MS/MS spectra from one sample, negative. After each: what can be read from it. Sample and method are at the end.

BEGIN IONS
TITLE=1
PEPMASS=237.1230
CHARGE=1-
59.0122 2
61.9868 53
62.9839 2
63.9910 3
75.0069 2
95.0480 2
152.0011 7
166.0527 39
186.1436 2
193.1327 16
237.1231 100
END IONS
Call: Tentative composition C12H17N2O3-. A better scan would help confirm this. Eluted at 4.7 min. Energy setting: 35.

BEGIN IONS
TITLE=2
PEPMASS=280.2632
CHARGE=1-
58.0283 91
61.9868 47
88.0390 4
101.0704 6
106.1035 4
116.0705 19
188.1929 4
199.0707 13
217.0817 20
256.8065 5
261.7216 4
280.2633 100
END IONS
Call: Tentative composition C18H34NO-. A better scan would help confirm this. Some main peaks are unassigned, so the spectrum may be mixed. Eluted at 4.8 min. Energy setting: 35.

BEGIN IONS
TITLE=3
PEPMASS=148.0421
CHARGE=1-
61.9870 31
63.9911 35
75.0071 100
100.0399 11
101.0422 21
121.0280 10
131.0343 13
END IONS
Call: Composition C5H10NO2S-; not identified further. A better scan would help confirm this. Some main peaks are unassigned, so the spectrum may be mixed. Eluted at 4.9 min. Energy setting: 35.

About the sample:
Source: Mus musculus
MS platform: Thermo Q Exactive Orbitrap
Genotype: Akita diabetic dam
Treatment: 13C-glucose infusion of dam for 3 hours
Health: diabetic pregnancy (hyperglycemic)
Material: maternal serum
Time: embryonic day 12
This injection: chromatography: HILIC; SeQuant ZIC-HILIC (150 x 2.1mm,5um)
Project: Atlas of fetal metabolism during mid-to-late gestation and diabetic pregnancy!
